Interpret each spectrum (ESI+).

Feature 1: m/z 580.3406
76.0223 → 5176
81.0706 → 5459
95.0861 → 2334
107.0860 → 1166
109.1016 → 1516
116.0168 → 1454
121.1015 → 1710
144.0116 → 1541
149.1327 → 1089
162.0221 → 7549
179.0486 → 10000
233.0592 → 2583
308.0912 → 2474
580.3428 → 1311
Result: C30H50N3O6S+; most likely C30H49N3O6S as [M+H]+. No structure assigned. (p = 0.89). It comes off at 9.1 min.
Peak formulas, by exact mass: 580.3428 C30H50N3O6S+ precursor; 233.0592 C8H13N2O4S+; 162.0221 C5H8NO3S+; 149.1327 C11H17+; 144.0116 C5H6NO2S+; 121.1015 C9H13+; 116.0168 C4H6NOS+; 109.1016 C8H13+; 107.0860 C8H11+; 95.0861 C7H11+; 81.0706 C6H9+; 76.0223 C2H6NS+
Ranked candidates for C30H49N3O6S [M+H]+: CC(C)=CCCC(C)=CCCC(C)=CCCC(C)=CCSCC(NC(=O)CCC(N)C(=O)O)C(=O)NCC(=O)O: 47%; CC(C)=CCCC(C)=CCCC(C)=CCCC(C)=CCNC(CCC(=O)NC(CS)C(=O)NCC(=O)O)C(=O)O: 14%; not listed: 39%

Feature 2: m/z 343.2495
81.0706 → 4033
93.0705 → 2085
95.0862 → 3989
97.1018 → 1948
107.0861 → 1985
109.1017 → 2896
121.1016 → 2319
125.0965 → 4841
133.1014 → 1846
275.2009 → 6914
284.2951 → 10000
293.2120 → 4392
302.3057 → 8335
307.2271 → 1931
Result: Composition C19H35O5+; not identified further. (p = 0.99). It comes off at 8.9 min.
Peak formulas, by exact mass: 307.2271 C19H31O3+ (2 H2O lost); 293.2120 C18H29O3+ (CH6O2 lost); 275.2009 C18H27O2+ (CH8O3 lost); 133.1014 C10H13+; 125.0965 C8H13O+; 121.1016 C9H13+; 109.1017 C8H13+; 107.0861 C8H11+; 97.1018 C7H13+; 95.0862 C7H11+; 93.0705 C7H9+; 81.0706 C6H9+

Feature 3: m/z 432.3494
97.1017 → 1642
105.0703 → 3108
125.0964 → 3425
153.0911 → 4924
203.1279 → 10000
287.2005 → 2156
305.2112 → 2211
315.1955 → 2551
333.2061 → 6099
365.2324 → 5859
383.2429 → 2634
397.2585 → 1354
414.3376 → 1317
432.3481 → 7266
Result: Tentative composition C27H46NO3+. This scan alone may not settle the call. It comes off at 9.1 min.

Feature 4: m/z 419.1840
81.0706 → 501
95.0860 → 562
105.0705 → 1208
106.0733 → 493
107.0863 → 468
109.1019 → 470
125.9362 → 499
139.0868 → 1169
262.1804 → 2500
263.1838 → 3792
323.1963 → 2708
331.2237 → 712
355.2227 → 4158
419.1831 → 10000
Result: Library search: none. Ranked ion formulas (unconfirmed): C18H31N2O7S+, score 0.08. By mass alone: 139.0868 C7H11N2O+, 109.1019 C8H13+, 107.0863 C8H11+, 105.0705 C8H9+, 95.0860 C7H11+, 81.0706 C6H9+. It comes off at 8.5 min.

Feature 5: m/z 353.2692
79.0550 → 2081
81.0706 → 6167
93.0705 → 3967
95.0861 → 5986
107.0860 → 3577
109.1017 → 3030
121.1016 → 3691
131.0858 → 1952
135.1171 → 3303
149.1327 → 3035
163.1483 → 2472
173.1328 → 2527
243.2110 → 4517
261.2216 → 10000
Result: Tentatively the lipid MG 18:3 (C21H36O4, [M+H]+). (p = 0.57). It comes off at 8.8 min.
Peak formulas, by exact mass: 261.2216 C18H29O+ (C3H8O3 lost); 243.2110 C18H27+; 173.1328 C13H17+; 163.1483 C12H19+; 149.1327 C11H17+; 135.1171 C10H15+; 131.0858 C10H11+; 121.1016 C9H13+; 109.1017 C8H13+; 107.0860 C8H11+; 95.0861 C7H11+; 93.0705 C7H9+; 81.0706 C6H9+; 79.0550 C6H7+

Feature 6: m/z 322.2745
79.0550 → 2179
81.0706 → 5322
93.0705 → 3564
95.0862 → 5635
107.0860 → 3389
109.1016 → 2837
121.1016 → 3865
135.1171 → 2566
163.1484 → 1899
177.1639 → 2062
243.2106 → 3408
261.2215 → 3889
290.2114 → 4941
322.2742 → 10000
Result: Tentatively the lipid NAE 18:3 (C20H35NO2, [M+H]+). (p = 0.57). It comes off at 8.5 min.
Peak formulas, by exact mass: 322.2742 C20H36NO2+ precursor; 261.2215 C18H29O+ (C2H7NO lost); 243.2106 C18H27+ (C2H9NO2 lost); 177.1639 C13H21+; 163.1484 C12H19+; 135.1171 C10H15+; 121.1016 C9H13+; 109.1016 C8H13+; 107.0860 C8H11+; 95.0862 C7H11+; 93.0705 C7H9+; 81.0706 C6H9+; 79.0550 C6H7+

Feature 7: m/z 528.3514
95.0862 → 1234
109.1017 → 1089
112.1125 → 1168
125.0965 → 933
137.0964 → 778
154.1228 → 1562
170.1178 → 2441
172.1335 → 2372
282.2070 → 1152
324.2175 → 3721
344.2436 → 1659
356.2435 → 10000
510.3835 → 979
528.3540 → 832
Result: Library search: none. Ranked ion formulas (unconfirmed): C28H50NO8+, score 0.19. By mass alone: 172.1335 C9H18NO2+, 170.1178 C9H16NO2+, 154.1228 C9H16NO+, 137.0964 C9H13O+, 125.0965 C8H13O+, 112.1125 C7H14N+, 109.1017 C8H13+, 95.0862 C7H11+. It comes off at 9.1 min.

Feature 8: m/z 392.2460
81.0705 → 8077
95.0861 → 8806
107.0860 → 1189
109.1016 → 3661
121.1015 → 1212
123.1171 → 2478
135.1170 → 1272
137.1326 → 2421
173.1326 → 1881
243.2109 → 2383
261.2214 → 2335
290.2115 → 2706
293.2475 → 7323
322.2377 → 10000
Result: Tentative composition C19H38NO5S+. (p = 0.76). It comes off at 8.4 min.
Peak formulas, by exact mass: 322.2377 C19H32NO3+ (H6O2S lost); 293.2475 C19H33O2+ (H5NO3S lost); 290.2115 C18H28NO2+; 261.2214 C18H29O+; 243.2109 C18H27+; 173.1326 C13H17+; 137.1326 C10H17+; 135.1170 C10H15+; 123.1171 C9H15+; 121.1015 C9H13+; 109.1016 C8H13+; 107.0860 C8H11+; 95.0861 C7H11+; 81.0705 C6H9+

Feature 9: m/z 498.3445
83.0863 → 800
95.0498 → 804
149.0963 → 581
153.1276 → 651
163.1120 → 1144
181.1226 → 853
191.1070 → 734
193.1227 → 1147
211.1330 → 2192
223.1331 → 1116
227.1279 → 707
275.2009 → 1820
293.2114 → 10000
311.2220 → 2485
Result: Tentative composition C27H48NO7+. This scan alone may not settle the call. (p = 0.85). It comes off at 8.5 min.
Peak formulas, by exact mass: 311.2220 C18H31O4+; 293.2114 C18H29O3+; 275.2009 C18H27O2+; 227.1279 C12H19O4+; 223.1331 C13H19O3+; 211.1330 C12H19O3+; 193.1227 C12H17O2+; 191.1070 C12H15O2+; 181.1226 C11H17O2+; 163.1120 C11H15O+; 153.1276 C10H17O+; 149.0963 C10H13O+; 95.0498 C6H7O+; 83.0863 C6H11+

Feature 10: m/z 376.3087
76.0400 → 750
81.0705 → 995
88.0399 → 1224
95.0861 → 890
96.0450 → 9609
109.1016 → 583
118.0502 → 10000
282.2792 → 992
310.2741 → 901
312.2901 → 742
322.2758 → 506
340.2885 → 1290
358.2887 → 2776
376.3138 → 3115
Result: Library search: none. No confident formula. Neutral losses: 2 H2O to 340.2885. By mass alone: 118.0502 C4H8NO3+, 109.1016 C8H13+, 96.0450 C5H6NO+, 95.0861 C7H11+, 88.0399 C3H6NO2+, 81.0705 C6H9+, 76.0400 C2H6NO2+. It comes off at 8.7 min.

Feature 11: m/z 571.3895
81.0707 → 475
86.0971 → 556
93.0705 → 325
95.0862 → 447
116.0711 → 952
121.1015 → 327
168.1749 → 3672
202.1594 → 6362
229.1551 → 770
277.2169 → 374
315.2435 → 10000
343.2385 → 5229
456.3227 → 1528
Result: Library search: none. Ranked ion formulas (unconfirmed): C37H51N2O3+, score 0.43. By mass alone: 168.1749 C11H22N+, 116.0711 C5H10NO2+, 86.0971 C5H12N+. It comes off at 9.0 min.

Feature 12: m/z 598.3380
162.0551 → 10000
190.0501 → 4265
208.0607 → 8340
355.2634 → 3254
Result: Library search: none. Ranked ion formulas (unconfirmed): C34H48NO8+, score 0.85. If C34H48NO8+: assigned ions: 355.2634 C24H35O2+, 208.0607 C10H10NO4+, 190.0501 C10H8NO3+, 162.0551 C9H8NO2+. It comes off at 8.5 min.

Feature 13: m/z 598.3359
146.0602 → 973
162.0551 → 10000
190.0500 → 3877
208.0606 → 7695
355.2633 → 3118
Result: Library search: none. Ranked ion formulas (unconfirmed): C27H53NO11P+, score 0.62; C34H48NO8+, score 0.10. If C27H53NO11P+: assigned ions: 355.2633 C24H35O2+, 208.0606 C10H10NO4+, 190.0500 C10H8NO3+, 162.0551 C9H8NO2+, 146.0602 C9H8NO+. It comes off at 8.4 min.

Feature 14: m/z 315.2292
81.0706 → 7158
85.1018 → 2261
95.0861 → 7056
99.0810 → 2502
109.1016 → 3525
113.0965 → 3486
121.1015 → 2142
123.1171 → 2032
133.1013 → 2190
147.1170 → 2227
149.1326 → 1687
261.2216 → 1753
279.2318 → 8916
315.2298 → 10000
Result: Tentative composition C19H32NaO2+. (p = 0.75). It comes off at 8.3 min.
Peak formulas, by exact mass: 315.2298 C19H32NaO2+ precursor; 279.2318 C18H31O2+ (CHNa lost); 261.2216 C18H29O+ (CH3NaO lost); 149.1326 C11H17+; 147.1170 C11H15+; 133.1013 C10H13+; 123.1171 C9H15+; 121.1015 C9H13+; 113.0965 C7H13O+; 109.1016 C8H13+; 99.0810 C6H11O+; 95.0861 C7H11+; 85.1018 C6H13+; 81.0706 C6H9+

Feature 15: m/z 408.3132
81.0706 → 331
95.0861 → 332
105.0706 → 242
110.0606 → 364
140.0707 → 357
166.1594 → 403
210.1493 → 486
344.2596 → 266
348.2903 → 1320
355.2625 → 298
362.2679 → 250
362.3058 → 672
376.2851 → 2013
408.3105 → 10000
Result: Tentative composition C24H42NO4+. This scan alone may not settle the call. (p = 0.82). It comes off at 8.5 min.
Peak formulas, by exact mass: 408.3105 C24H42NO4+ precursor; 376.2851 C23H38NO3+ (CH4O lost); 362.3058 C23H40NO2+ (CH2O2 lost); 348.2903 C22H38NO2+ (C2H4O2 lost); 344.2596 C22H34NO2+ (C2H8O2 lost); 210.1493 C12H20NO2+; 166.1594 C11H20N+; 105.0706 C8H9+; 95.0861 C7H11+; 81.0706 C6H9+

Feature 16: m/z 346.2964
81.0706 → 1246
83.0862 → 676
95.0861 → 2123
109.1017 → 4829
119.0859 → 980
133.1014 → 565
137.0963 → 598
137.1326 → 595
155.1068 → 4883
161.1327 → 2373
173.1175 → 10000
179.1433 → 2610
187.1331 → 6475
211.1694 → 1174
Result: Tentatively the lipid FA 19:1;O2 (C19H36O4, [M+NH4]+). (p = 0.56). It comes off at 9.0 min.
Peak formulas, by exact mass: 187.1331 C10H19O3+; 179.1433 C12H19O+; 173.1175 C9H17O3+; 161.1327 C12H17+; 155.1068 C9H15O2+; 137.1326 C10H17+; 137.0963 C9H13O+; 133.1014 C10H13+; 119.0859 C9H11+; 109.1017 C8H13+; 95.0861 C7H11+; 83.0862 C6H11+; 81.0706 C6H9+

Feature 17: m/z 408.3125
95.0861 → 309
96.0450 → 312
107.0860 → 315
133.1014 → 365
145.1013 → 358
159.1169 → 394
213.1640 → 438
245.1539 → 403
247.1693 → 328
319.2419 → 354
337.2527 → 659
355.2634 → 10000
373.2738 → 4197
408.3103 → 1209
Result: Tentatively 7alpha-hydroxy-3-oxo-5beta-cholan-24-oate, CC(CCC(=O)O)C1CCC2C3C(O)CC4CC(=O)CCC4(C)C3CCC12C or a related isomer (C24H38O4, [M+NH4]+). (p = 0.68). It comes off at 8.3 min.
Peak formulas, by exact mass: 408.3103 C24H42NO4+ precursor; 373.2738 C24H37O3+ (H2O + NH3 lost); 355.2634 C24H35O2+ (2 H2O + NH3 lost); 337.2527 C24H33O+ (H9NO3 lost); 213.1640 C16H21+
Ranked candidates for C24H38O4 [M+NH4]+: Apocholic acid, CC(CCC(=O)O)C1CCC2=C3CCC4CC(O)CCC4(C)C3CC(O)C21C: 30%; 7alpha-hydroxy-3-oxo-5beta-cholan-24-oate, CC(CCC(=O)O)C1CCC2C3C(O)CC4CC(=O)CCC4(C)C3CCC12C: 12%; not listed: 58%

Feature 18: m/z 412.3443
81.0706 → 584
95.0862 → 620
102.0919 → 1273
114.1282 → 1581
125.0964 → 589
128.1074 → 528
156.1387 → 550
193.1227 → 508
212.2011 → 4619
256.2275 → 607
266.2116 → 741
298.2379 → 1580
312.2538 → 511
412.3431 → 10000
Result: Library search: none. No confident formula. By mass alone: 156.1387 C9H18NO+, 128.1074 C7H14NO+, 125.0964 C8H13O+, 114.1282 C7H16N+, 102.0919 C5H12NO+, 95.0862 C7H11+, 81.0706 C6H9+. It comes off at 8.5 min.

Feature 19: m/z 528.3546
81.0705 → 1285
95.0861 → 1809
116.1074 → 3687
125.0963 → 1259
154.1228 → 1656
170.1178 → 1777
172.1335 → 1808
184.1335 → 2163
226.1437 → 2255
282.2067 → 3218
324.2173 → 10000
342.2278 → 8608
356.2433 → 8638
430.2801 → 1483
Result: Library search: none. Ranked ion formulas (unconfirmed): C28H50NO8+, score 0.53. If C28H50NO8+: fragment formulas: 430.2801 C22H40NO7+, 356.2433 C19H34NO5+, 342.2278 C18H32NO5+, 324.2173 C18H30NO4+, 282.2067 C16H28NO3+, 226.1437 C12H20NO3+, 184.1335 C10H18NO2+, 172.1335 C9H18NO2+, 170.1178 C9H16NO2+, 154.1228 C9H16NO+, 125.0963 C8H13O+, 116.1074 C6H14NO+, 95.0861 C7H11+, 81.0705 C6H9+. It comes off at 9.1 min.

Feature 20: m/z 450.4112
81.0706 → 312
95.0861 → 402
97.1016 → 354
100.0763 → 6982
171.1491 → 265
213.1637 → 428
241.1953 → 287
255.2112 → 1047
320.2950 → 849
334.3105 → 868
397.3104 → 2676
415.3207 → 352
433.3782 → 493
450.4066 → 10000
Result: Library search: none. No confident formula. By mass alone: 100.0763 C5H10NO+, 97.1016 C7H13+, 95.0861 C7H11+. It comes off at 8.9 min.

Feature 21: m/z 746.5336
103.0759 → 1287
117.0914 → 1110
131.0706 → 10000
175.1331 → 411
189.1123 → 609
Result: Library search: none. Ranked ion formulas (unconfirmed): C40H77NO9P+, score 0.81. The first would be C40H76NO9P as [M+H]+. If C40H77NO9P+: fragments: 189.1123 C9H17O4+, 175.1331 C9H19O3+, 131.0706 C6H11O3+, 117.0914 C6H13O2+, 103.0759 C5H11O2+. It comes off at 8.6 min.

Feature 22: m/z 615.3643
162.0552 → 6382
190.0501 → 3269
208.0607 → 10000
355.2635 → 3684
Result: Tentative composition C34H51N2O8+. Likely class: Steroids and steroid derivatives. (p = 0.65). It comes off at 8.5 min.
Peak formulas, by exact mass: 355.2635 C24H35O2+; 208.0607 C10H10NO4+; 190.0501 C10H8NO3+; 162.0552 C9H8NO2+

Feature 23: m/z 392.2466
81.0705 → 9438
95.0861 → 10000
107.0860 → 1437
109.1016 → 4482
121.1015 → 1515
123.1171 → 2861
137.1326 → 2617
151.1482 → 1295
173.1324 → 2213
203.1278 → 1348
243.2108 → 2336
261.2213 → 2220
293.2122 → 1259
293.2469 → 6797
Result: C19H38NO5S+; most likely C19H34O5S as [M+NH4]+. No structure assigned. (p = 0.75). It comes off at 8.6 min.
Peak formulas, by exact mass: 293.2122 C18H29O3+ (CH9NO2S lost); 261.2213 C18H29O+; 243.2108 C18H27+; 203.1278 C10H19O4+; 173.1324 C13H17+; 151.1482 C11H19+; 137.1326 C10H17+; 123.1171 C9H15+; 121.1015 C9H13+; 109.1016 C8H13+; 107.0860 C8H11+; 95.0861 C7H11+; 81.0705 C6H9+

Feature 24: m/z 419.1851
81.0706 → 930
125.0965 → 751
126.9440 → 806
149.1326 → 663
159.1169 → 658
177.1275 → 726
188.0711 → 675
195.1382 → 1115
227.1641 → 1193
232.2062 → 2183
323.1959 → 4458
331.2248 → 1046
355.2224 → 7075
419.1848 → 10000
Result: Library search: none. Ranked ion formulas (unconfirmed): C18H31N2O7S+, score 0.42. By mass alone: 159.1169 C12H15+, 149.1326 C11H17+, 125.0965 C8H13O+, 81.0706 C6H9+. It comes off at 8.3 min.

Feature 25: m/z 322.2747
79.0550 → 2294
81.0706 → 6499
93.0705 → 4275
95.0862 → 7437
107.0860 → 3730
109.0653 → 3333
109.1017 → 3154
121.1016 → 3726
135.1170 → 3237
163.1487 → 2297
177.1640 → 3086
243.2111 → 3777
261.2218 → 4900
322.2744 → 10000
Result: Tentatively the lipid NAE 18:3 (C20H35NO2, [M+H]+). (p = 0.57). It comes off at 8.4 min.
Peak formulas, by exact mass: 322.2744 C20H36NO2+ precursor; 261.2218 C18H29O+ (C2H7NO lost); 243.2111 C18H27+ (C2H9NO2 lost); 177.1640 C13H21+; 163.1487 C12H19+; 135.1170 C10H15+; 121.1016 C9H13+; 109.1017 C8H13+; 109.0653 C7H9O+; 107.0860 C8H11+; 95.0862 C7H11+; 93.0705 C7H9+; 81.0706 C6H9+; 79.0550 C6H7+

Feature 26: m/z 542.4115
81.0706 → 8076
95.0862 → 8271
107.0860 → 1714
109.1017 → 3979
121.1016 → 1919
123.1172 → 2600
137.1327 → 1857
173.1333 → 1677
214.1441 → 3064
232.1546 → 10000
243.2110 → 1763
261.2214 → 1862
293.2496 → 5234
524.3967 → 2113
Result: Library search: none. No confident formula. By mass alone: 173.1333 C13H17+, 137.1327 C10H17+, 123.1172 C9H15+, 121.1016 C9H13+, 109.1017 C8H13+, 107.0860 C8H11+, 95.0862 C7H11+, 81.0706 C6H9+. It comes off at 9.1 min.

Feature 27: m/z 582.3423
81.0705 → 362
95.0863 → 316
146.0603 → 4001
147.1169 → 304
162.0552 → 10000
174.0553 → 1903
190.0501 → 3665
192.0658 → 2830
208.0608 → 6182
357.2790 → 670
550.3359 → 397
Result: C34H48NO7+; most likely C34H47NO7 as [M+H]+. No structure assigned. This scan alone may not settle the call. (p = 0.80). It comes off at 8.5 min.
Peak formulas, by exact mass: 357.2790 C24H37O2+; 208.0608 C10H10NO4+; 192.0658 C10H10NO3+; 190.0501 C10H8NO3+; 174.0553 C10H8NO2+; 162.0552 C9H8NO2+; 146.0603 C9H8NO+
Ranked candidates for C34H47NO7 [M+H]+: CC(CCC(=O)O)C1CCC2C3C(O)CC4CC(OC(=O)CC5C(=O)Nc6ccccc65)CCC4(C)C3CC(O)C12C (in silico): 12%; not listed: 88%

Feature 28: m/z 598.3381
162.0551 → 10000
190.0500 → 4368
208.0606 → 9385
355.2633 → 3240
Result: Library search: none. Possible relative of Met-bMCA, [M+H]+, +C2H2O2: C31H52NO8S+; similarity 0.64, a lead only. Ranked ion formulas (unconfirmed): C34H48NO8+, score 0.84. If C34H48NO8+: fragment formulas: 355.2633 C24H35O2+, 208.0606 C10H10NO4+, 190.0500 C10H8NO3+, 162.0551 C9H8NO2+. It comes off at 8.4 min.

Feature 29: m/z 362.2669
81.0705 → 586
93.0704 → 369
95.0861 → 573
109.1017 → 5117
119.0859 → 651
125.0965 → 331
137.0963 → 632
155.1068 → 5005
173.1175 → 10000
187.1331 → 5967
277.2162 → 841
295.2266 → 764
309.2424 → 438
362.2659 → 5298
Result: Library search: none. No confident formula. By mass alone: 173.1175 C9H17O3+, 155.1068 C9H15O2+, 137.0963 C9H13O+, 119.0859 C9H11+, 109.1017 C8H13+, 95.0861 C7H11+, 81.0705 C6H9+. It comes off at 8.3 min.

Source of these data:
Organism: Mus musculus
MS platform: Q Exactive
Study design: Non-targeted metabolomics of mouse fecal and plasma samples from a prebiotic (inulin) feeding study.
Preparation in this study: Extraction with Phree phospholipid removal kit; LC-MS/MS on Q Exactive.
Extract: Phree phospholipid removal kit
Treatment: inulin prebiotic
Material: feces
Data set: Plasma and Fecal Samples
Repository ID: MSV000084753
